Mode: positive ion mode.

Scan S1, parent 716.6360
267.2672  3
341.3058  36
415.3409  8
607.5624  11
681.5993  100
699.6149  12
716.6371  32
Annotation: Tentatively CCCCCCCCCCCCCCCCCC(=O)OCC(O)COCC(CO)OC(=O)CCCCCCCCCCCCCCCCC or a related isomer (C42H82O7, [M+NH4]+). Class: Glycerolipids. Estimated probability 0.53. Eluted at 8.4 min.
Ranked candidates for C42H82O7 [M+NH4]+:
  CCCCCCCCCCCCCCCCCC(=O)OCC(O)COCC(O)COC(=O)CCCCCCCCCCCCCCCCC (0.12)
  CCCCCCCCCCCCCCCCCC(=O)OCC(COCC(O)CO)OC(=O)CCCCCCCCCCCCCCCCC (0.07)
  CCCCCCCCCCCCCCCCCC(=O)OC(CO)COCC(CO)OC(=O)CCCCCCCCCCCCCCCCC (0.06)
  CCCCCCCCCCCCCCCCCC(=O)OCC(O)COCC(CO)OC(=O)CCCCCCCCCCCCCCCCC (0.04)
  CCCCCCCCCCCCCCCCCC(=O)OCC(COC(=O)CCCCCCCCCCCCCCCCC)OCC(O)CO (in silico) (0.03)
  none of these (0.68)
Assigned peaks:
  m/z 716.6371 C42H86NO7+ (precursor)
  m/z 699.6149 C42H83O7+ (NH3 lost)
  m/z 681.5993 C42H81O6+ (H2O + NH3 lost)
  m/z 415.3409 C24H47O5+
  m/z 341.3058 C21H41O3+

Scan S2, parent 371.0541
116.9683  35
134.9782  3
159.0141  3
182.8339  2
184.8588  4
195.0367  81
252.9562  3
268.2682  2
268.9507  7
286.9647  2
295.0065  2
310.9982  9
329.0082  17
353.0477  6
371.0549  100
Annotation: Reads as metal adduct ion. Estimated probability 0.78. Eluted at 8.5 min.

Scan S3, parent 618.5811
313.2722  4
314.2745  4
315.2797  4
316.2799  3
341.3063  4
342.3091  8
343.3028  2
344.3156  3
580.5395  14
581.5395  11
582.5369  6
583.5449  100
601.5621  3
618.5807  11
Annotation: Ion formula probably C40H76NO3+. Estimated probability 0.70. Eluted at 8.5 min.
Ranked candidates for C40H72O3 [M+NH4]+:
  CCCCCCCCCCCCCCCCOC(=O)CCC(C)C1CCC2C3CCC4CC(O)CCC4(C)C3CCC12C (in silico) (0.13)
  none of these (0.87)
Assigned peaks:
  m/z 618.5807 C40H76NO3+ (precursor)
  m/z 583.5449 C40H71O2+ (H2O + NH3 lost)

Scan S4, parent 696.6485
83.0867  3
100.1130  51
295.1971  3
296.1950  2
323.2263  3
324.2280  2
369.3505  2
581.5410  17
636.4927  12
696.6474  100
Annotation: Ion formula probably C43H86NO5+. Estimated probability 0.64. Eluted at 8.6 min.
Ranked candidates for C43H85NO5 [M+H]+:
  CC(C)CCC(COC(=O)CCCCCCCC(CCCCCCCC(=O)OCC(CCC(C)C)C(C)C)OCCCCN(C)C)C(C)C (0.12)
  CCCCCCCCCCCCCCCCCC(=O)OCC(COCCN(CC)CC)OC(=O)CCCCCCCCCCCCCCC (in silico) (0.04)
  none of these (0.84)
Assigned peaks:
  m/z 696.6474 C43H86NO5+ (precursor)
  m/z 369.3505 C27H45+
  m/z 100.1130 C6H14N+
  m/z 83.0867 C6H11+

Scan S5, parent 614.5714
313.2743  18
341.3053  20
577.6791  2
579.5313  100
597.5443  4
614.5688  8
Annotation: Composition C37H76NO5+; not identified further. Eluted at 8.6 min.

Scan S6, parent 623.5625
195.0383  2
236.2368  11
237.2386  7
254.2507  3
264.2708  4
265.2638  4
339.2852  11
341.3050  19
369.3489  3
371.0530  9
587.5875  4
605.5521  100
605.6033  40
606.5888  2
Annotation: Ion formula probably C39H75O5+. A better scan would help confirm this. Estimated probability 0.71. Eluted at 8.7 min.
Assigned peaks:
  m/z 605.5521 C39H73O4+ (H2O lost)
  m/z 341.3050 C21H41O3+

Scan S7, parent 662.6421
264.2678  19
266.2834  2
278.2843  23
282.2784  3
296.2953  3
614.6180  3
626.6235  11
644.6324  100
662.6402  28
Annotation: A weak lead: Cer 43:2;O2, C43H83NO3, [M+H]+. Estimated probability 0.59. Eluted at 8.7 min.
Assigned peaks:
  m/z 662.6402 C43H84NO3+ (precursor)
  m/z 644.6324 C43H82NO2+ (H2O lost)
  m/z 626.6235 C43H80NO+ (2 H2O lost)
  m/z 278.2843 C19H36N+
  m/z 264.2678 C18H34N+

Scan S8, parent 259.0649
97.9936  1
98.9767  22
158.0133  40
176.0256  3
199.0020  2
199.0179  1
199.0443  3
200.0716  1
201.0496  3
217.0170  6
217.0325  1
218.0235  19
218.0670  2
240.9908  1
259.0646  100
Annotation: Reads as iron adduct ion (FeC13H17NO+). Estimated probability 0.67. Eluted at 8.7 min.

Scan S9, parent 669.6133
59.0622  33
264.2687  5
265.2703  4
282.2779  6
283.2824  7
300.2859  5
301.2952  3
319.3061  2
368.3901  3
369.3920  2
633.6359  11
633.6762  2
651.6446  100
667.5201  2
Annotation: Composition C40H81N2O5+; not identified further. This ion alone may not settle the call. Eluted at 8.7 min.

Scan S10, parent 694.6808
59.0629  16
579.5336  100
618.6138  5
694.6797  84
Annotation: Reads as inorganic or metal-containing ion. Estimated probability 0.80. Eluted at 8.8 min.

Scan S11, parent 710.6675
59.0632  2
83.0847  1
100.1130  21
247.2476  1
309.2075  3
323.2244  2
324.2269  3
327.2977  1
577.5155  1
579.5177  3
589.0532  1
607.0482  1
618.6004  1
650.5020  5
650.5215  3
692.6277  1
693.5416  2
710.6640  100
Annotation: Low-mass fragments fit 100.1130 C6H14N+, 83.0847 C6H11+. Eluted at 8.8 min.

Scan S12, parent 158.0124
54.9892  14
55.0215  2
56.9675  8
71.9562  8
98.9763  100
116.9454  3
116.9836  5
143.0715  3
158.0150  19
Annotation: Reads as inorganic or metal-containing ion. Estimated probability 0.80. Eluted at 8.8 min.

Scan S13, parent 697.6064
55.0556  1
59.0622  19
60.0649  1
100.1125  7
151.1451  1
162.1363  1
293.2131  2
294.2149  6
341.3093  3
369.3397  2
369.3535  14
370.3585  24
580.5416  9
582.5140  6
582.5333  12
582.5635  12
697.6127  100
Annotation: Ion formula probably C41H81N2O6+. This ion alone may not settle the call. Estimated probability 0.90. Eluted at 8.8 min.
Assigned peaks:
  m/z 697.6127 C41H81N2O6+ (precursor)
  m/z 582.5635 C40H72NO+
  m/z 369.3535 C27H45+
  m/z 341.3093 C24H39N+•
  m/z 293.2131 C18H29O3+
  m/z 100.1125 C6H14N+

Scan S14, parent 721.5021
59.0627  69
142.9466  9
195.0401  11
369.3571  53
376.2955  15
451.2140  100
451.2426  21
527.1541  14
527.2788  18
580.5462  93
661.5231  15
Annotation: Ion formula probably C44H70N2O4P+. This ion alone may not settle the call. Eluted at 8.8 min.

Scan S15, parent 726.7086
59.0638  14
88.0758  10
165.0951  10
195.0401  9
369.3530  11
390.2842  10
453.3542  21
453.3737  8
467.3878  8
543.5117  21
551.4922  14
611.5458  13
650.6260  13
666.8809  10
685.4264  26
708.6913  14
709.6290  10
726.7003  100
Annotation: Low-mass fragments fit 88.0758 C4H10NO+. Eluted at 8.8 min.

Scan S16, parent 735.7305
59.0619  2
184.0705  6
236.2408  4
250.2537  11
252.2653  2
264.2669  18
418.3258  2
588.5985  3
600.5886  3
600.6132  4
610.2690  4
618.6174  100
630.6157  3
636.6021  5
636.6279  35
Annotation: Ranked ion formulas (unconfirmed): C47H95N2O3+ (41% of fragment height). Eluted at 8.8 min.

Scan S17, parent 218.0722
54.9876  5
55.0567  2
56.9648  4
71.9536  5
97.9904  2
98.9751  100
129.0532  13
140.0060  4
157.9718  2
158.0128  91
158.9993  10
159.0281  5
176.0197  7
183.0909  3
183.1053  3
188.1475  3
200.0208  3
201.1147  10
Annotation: Reads as calcium adduct ion (CaC7H16NO4+). Estimated probability 0.62. Eluted at 8.8 min.

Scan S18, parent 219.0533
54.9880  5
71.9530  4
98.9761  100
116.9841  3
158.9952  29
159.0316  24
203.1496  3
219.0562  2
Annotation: Reads as metal adduct ion. Estimated probability 0.60. Eluted at 8.8 min.

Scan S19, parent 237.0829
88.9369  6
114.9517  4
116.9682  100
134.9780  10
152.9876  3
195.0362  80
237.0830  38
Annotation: Reads as calcium adduct ion (CaC8H21O3S+). Estimated probability 0.93. Eluted at 8.8 min.

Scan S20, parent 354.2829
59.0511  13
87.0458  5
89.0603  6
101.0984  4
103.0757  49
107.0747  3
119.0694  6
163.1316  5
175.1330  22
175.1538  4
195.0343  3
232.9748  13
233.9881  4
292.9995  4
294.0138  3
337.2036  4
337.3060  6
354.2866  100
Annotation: Low-mass fragments fit 119.0694 C5H11O3+, 89.0603 C4H9O2+. Eluted at 8.8 min.

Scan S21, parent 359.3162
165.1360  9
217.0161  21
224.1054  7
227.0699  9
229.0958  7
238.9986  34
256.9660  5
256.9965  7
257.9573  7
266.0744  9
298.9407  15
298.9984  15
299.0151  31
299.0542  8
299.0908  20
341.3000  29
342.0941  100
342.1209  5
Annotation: Composition C21H43O4+; not identified further. Eluted at 8.8 min.

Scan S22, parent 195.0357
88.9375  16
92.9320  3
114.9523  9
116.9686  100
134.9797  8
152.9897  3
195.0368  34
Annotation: Reads as inorganic or metal-containing ion. Estimated probability 0.80. Eluted at 8.9 min.

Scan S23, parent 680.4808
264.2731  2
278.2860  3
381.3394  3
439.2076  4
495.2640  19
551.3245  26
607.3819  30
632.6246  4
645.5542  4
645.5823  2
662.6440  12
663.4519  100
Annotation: Likely Tris(2,4-di-tert-butylphenyl)phosphate, CC(C)(C)c1ccc(OP(=O)(Oc2ccc(C(C)(C)C)cc2C(C)(C)C)Oc2ccc(C(C)(C)C)cc2C(C)(C)C)c(C(C)(C)C)c1 or a close isomer (C42H63O4P, [M+NH4]+). Class: Organic phosphoric acids and derivatives. Estimated probability 0.74. Eluted at 8.9 min.
Ranked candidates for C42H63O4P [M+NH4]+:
  Tris(2,4-di-tert-butylphenyl)phosphate, CC(C)(C)c1ccc(OP(=O)(Oc2ccc(C(C)(C)C)cc2C(C)(C)C)Oc2ccc(C(C)(C)C)cc2C(C)(C)C)c(C(C)(C)C)c1 (0.36)
  none of these (0.64)
Assigned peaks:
  m/z 663.4519 C42H64O4P+ (NH3 lost)
  m/z 495.2640 C30H40O4P+

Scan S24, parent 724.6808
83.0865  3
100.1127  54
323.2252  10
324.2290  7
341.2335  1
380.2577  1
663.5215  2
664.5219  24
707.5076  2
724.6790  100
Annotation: Low-mass fragments fit 100.1127 C6H14N+, 83.0865 C6H11+. Eluted at 8.9 min.

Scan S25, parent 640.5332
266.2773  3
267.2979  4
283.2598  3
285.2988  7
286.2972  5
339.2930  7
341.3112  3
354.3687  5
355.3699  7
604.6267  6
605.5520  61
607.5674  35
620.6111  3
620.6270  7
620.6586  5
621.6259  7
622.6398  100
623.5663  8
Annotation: Reads as inorganic or metal-containing ion. A better scan would help confirm this. Estimated probability 0.78. Eluted at 8.9 min.

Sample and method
Source: Homo sapiens
Material: fasted plasma
Clinical group: healthy control
Method: positive mode QTOF
Study: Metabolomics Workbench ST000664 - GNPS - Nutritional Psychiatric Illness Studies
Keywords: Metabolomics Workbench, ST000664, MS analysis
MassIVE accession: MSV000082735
